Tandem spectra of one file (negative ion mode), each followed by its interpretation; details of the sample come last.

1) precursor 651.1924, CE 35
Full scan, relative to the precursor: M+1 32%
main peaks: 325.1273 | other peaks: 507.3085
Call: Best ion formula, uncertain: C30H35O16-. This scan alone may not settle the call. Retention 41.8 min.

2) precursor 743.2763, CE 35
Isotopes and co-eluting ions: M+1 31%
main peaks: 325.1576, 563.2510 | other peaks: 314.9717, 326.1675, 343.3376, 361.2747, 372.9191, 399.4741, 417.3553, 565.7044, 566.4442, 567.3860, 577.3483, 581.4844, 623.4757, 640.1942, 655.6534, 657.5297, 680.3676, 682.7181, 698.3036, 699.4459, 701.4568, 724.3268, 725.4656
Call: Best ion formula, uncertain: C34H47O18-. This scan alone may not settle the call. Retention 42.0 min.

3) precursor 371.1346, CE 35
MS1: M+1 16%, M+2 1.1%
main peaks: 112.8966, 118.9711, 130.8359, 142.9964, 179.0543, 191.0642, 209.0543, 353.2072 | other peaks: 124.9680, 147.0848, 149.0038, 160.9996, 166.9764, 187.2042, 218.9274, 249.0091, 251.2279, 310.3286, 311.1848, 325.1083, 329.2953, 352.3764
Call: Best ion formula, uncertain: C17H23O9-. This scan alone may not settle the call. Some main peaks are unassigned, so the spectrum may be mixed. Retention 42.2 min.

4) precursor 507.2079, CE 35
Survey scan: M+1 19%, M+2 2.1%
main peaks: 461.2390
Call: Composition C22H35O13-; not identified further. This scan alone may not settle the call. Some main peaks are unassigned, so the spectrum may be mixed. Retention 42.2 min.

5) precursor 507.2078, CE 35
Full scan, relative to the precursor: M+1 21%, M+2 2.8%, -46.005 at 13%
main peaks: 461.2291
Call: Composition C22H35O13-; not identified further. This scan alone may not settle the call. Some main peaks are unassigned, so the spectrum may be mixed. Retention 42.3 min.

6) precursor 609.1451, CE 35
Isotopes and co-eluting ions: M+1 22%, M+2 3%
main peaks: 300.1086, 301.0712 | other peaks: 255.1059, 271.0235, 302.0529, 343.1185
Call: Best ion formula, uncertain: C27H29O16-. Retention 42.3 min.
Peaks:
- 301.0712 C16H13O6-
- 343.1185 C19H19O6-

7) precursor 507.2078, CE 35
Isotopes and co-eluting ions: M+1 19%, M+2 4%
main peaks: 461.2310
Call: Composition C22H35O13-; not identified further. This scan alone may not settle the call. Some main peaks are unassigned, so the spectrum may be mixed. Retention 42.3 min.

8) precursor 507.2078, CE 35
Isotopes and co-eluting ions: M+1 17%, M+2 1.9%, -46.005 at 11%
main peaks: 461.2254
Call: Composition C22H35O13-; not identified further. This scan alone may not settle the call. Some main peaks are unassigned, so the spectrum may be mixed. Retention 42.3 min.

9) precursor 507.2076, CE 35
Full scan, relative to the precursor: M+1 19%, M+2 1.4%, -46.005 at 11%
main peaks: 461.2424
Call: Best ion formula, uncertain: C22H35O13-. This scan alone may not settle the call. Some main peaks are unassigned, so the spectrum may be mixed. Retention 42.4 min.

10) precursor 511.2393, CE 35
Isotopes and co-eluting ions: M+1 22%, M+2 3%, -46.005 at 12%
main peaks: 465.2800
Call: Best ion formula, uncertain: C22H39O13-. This scan alone may not settle the call. Some main peaks are unassigned, so the spectrum may be mixed. Retention 42.4 min.

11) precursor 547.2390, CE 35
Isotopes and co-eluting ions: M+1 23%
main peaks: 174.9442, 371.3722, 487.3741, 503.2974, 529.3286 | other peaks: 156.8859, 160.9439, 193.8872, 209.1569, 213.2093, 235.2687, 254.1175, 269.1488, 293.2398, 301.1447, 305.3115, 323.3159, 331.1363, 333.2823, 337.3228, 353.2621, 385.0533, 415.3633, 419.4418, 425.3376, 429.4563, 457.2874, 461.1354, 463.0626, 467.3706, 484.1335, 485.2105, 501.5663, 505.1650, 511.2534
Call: Best ion formula, uncertain: C25H39O13-. This scan alone may not settle the call. Some main peaks are unassigned, so the spectrum may be mixed. Retention 42.6 min.

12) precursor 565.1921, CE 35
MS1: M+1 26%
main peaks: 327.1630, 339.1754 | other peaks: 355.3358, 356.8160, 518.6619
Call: Likely Dehydrodiconiferyl alcohol 4-O-beta-D-glucopyranoside, COc1cc(C2Oc3c(OC)cc(C=CCO)cc3C2CO)ccc1OC1OC(CO)C(O)C(O)C1O or a close isomer (C26H32O11, [M+HCOO]-). This scan alone may not settle the call. Retention 42.9 min.
Peaks:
- 339.1754 C25H23O-
Possible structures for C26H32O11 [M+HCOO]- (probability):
- Dehydrodiconiferyl alcohol 4-O-beta-D-glucopyranoside, COc1cc(C2Oc3c(OC)cc(C=CCO)cc3C2CO)ccc1OC1OC(CO)C(O)C(O)C1O: 23%
- COc1cc(CCCO)cc2c1OC(c1ccc3c(c1)OCO3)C2COC1OC(CO)C(O)C(O)C1O: 9%
- COc1cc(C2Oc3c(OC)cc(C=CCOC4OC(CO)C(O)C(O)C4O)cc3C2CO)ccc1O: 3%
- COc1cc(C2Oc3c(ccc(C=CCO)c3OC)C2COC2OC(CO)C(O)C(O)C2O)ccc1O: 3%
- something else: 62%

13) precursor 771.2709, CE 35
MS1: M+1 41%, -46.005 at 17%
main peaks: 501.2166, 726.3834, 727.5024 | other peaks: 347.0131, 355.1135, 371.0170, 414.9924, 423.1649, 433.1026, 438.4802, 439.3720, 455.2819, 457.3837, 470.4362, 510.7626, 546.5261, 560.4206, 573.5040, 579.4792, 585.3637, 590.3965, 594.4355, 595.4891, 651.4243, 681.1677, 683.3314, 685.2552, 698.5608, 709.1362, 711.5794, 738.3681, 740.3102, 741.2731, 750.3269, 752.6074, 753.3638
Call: Best ion formula, uncertain: C35H47O19-. Some main peaks are unassigned, so the spectrum may be mixed. Retention 43.4 min.

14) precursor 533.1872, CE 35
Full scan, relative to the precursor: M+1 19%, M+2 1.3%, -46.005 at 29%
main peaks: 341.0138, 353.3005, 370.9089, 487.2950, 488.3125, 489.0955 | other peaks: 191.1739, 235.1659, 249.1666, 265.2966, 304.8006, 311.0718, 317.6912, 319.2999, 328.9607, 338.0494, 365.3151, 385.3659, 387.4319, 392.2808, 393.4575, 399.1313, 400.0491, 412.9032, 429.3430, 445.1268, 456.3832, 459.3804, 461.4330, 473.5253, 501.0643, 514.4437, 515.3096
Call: Best ion formula, uncertain: C23H33O14-. Some main peaks are unassigned, so the spectrum may be mixed. Retention 44.3 min.

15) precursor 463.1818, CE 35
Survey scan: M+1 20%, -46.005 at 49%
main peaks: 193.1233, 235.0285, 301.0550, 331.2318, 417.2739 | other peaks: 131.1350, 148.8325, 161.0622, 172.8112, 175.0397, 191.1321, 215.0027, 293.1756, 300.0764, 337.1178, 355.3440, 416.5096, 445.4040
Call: Best ion formula, uncertain: C20H31O12-. Retention 44.3 min.

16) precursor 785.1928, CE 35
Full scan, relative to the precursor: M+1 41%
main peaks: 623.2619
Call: Composition C37H37O19-; not identified further. This scan alone may not settle the call. Some main peaks are unassigned, so the spectrum may be mixed. Retention 44.4 min.

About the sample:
Listed for the study as a whole: Petroselinum crispum, blank sample
Acquired on: LTQ-FT (Thermo Fisher Scientific)
This injection: treatment: cultivation shelf grown; tissue: shoot; cultivar: Paramount; organism: Petroselinum crispum
Title: LC-MS analysis of parsley
